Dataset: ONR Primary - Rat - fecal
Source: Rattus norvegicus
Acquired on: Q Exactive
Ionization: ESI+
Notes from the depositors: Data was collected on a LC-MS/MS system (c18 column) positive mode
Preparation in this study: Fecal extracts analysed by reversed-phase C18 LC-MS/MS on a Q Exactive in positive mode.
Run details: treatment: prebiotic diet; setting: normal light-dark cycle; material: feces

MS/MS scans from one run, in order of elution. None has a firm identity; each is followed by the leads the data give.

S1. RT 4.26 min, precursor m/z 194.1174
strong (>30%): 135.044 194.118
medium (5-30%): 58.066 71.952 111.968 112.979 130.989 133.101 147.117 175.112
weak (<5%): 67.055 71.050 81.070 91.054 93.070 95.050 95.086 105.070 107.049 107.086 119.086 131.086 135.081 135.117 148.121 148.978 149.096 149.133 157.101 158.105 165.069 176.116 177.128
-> Likely formula C11H16NO2 ([M]+, ion C11H16NO2+).
Peak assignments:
  194.118 C11H16NO2+ (precursor)
  149.096 C10H13O+
  135.044 C8H7O2+
  133.101 C10H13+
  119.086 C9H11+
  91.054 C7H7+
  58.066 C3H8N+
Chance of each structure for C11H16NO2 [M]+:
  48% (4-carboxyphenyl)methyl-trimethylazanium, C[N+](C)(C)Cc1ccc(C(=O)O)cc1
  3% (3-carboxyphenyl)methyl-trimethylazanium, C[N+](C)(C)Cc1cccc(C(=O)O)c1
  49% none of these

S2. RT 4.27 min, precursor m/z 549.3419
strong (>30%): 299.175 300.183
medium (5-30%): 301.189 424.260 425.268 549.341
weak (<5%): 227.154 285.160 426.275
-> Tentative composition C32H45N4O4+. Class: Tetrapyrroles and derivatives. A better scan would help confirm this.
Peak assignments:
  549.341 C32H45N4O4+ (precursor)
  424.260 C25H34N3O3+
  300.183 C18H24N2O2+•
  299.175 C18H23N2O2+

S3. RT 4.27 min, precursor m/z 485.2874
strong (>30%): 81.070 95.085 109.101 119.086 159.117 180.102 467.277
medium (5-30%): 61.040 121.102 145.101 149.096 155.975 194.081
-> Tentative composition C27H42NaO6+. A better scan would help confirm this.
Peak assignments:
  467.277 C27H40NaO5+
  159.117 C12H15+
  149.096 C10H13O+
  145.101 C11H13+
  121.102 C9H13+
  119.086 C9H11+
  109.101 C8H13+
  95.085 C7H11+
  81.070 C6H9+

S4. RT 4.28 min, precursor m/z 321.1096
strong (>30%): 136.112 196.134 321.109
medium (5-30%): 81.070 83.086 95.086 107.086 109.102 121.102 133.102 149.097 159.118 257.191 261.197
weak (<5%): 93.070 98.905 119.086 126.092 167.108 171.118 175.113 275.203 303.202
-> Tentative composition C18H18NaO4+. A better scan would help confirm this. Much of the strong signal is not assigned to this ion.

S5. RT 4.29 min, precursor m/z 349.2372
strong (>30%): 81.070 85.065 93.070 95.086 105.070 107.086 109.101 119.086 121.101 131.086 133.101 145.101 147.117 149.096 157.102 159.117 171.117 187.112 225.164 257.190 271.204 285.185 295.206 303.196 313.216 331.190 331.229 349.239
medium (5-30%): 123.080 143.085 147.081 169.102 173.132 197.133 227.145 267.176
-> Tentatively Alfadolone, CC12CC(=O)C3C(CCC4CC(O)CCC43C)C1CCC2C(=O)CO or a related isomer (C21H32O4, [M+H]+).
Peak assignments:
  349.239 C21H33O4+ (precursor)
  313.216 C21H29O2+
  303.196 C19H27O3+
  295.206 C21H27O+
  285.185 C19H25O2+
  257.190 C18H25O+
  187.112 C13H15O+
  173.132 C13H17+
  171.117 C13H15+
  169.102 C13H13+
  159.117 C12H15+
  157.102 C12H13+
  149.096 C10H13O+
  147.117 C11H15+
  147.081 C10H11O+
  145.101 C11H13+
  143.085 C11H11+
  133.101 C10H13+
  131.086 C10H11+
  123.080 C8H11O+
  121.101 C9H13+
  119.086 C9H11+
  109.101 C8H13+
  107.086 C8H11+
  105.070 C8H9+
  95.086 C7H11+
  93.070 C7H9+
  85.065 C5H9O+
  81.070 C6H9+
Chance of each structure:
  45% Alfadolone, CC12CC(=O)C3C(CCC4CC(O)CCC43C)C1CCC2C(=O)CO as [M+H]+
  7% CC(=O)C1CCC2C3CCC4CC(O)C(O)CC4(C)C3C(=O)CC12C as [M+H]+
  6% CC(=O)C1(O)CCC2C3CCC4CC(O)CCC4(C)C3C(=O)CC21C as [M+H]+
  6% CC12CCC(O)CC1CCC1C2C(O)CC2(C)C1CCC2(O)C(=O)CO as [M+H-H2O]+
  36% none of these

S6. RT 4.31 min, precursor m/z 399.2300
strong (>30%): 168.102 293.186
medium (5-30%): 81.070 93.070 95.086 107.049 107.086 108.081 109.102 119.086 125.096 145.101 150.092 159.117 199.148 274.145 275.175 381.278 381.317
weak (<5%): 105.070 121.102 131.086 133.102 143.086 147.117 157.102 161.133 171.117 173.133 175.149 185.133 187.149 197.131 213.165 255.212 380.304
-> Likely formula C23H30N2O4 ([M+H]+, ion C23H31N2O4+). A better scan would help confirm this.
Peak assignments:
  293.186 C16H25N2O3+
  275.175 C16H23N2O2+
  274.145 C16H20NO3+
  199.148 C15H19+
  168.102 C9H14NO2+
  161.133 C12H17+
  159.117 C12H15+
  150.092 C9H12NO+
  147.117 C11H15+
  145.101 C11H13+
  125.096 C8H13O+
  119.086 C9H11+
  109.102 C8H13+
  108.081 C7H10N+
  107.086 C8H11+
  107.049 C7H7O+
  95.086 C7H11+
  93.070 C7H9+
  81.070 C6H9+

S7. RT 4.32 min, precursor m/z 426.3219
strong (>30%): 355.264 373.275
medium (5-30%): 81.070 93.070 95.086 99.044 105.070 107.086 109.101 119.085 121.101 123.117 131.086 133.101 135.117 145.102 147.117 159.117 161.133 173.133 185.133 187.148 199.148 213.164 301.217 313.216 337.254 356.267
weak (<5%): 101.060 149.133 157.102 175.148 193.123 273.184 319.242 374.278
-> [M+NH4]+ of C24H40O5, probably Muricholic acid, CC(CCC(=O)O)C1CCC2C3C(O)C(O)C4CC(O)CCC4(C)C3CCC12C. Class: Steroids and steroid derivatives.
Peak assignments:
  373.275 C24H37O3+
  355.264 C24H35O2+
  337.254 C24H33O+
  313.216 C21H29O2+
  213.164 C16H21+
  199.148 C15H19+
  193.123 C12H17O2+
  187.148 C14H19+
  185.133 C14H17+
  175.148 C13H19+
  173.133 C13H17+
  161.133 C12H17+
  159.117 C12H15+
  157.102 C12H13+
  147.117 C11H15+
  145.102 C11H13+
  135.117 C10H15+
  133.101 C10H13+
  131.086 C10H11+
  123.117 C9H15+
  121.101 C9H13+
  119.085 C9H11+
  109.101 C8H13+
  107.086 C8H11+
  105.070 C8H9+
  99.044 C5H7O2+
  95.086 C7H11+
  93.070 C7H9+
  81.070 C6H9+
Chance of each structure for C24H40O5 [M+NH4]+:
  72% Muricholic acid, CC(CCC(=O)O)C1CCC2C3C(O)C(O)C4CC(O)CCC4(C)C3CCC12C
  5% CC(CCC(=O)O)C1CCC2C3C(O)CC4CC(O)CCC4(C)C3C(O)CC12C
  23% none of these

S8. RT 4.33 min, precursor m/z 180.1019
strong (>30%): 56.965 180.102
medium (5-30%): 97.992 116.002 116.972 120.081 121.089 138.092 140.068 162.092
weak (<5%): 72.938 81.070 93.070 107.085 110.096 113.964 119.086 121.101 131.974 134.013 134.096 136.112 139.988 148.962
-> The ion is C10H14NO2+.
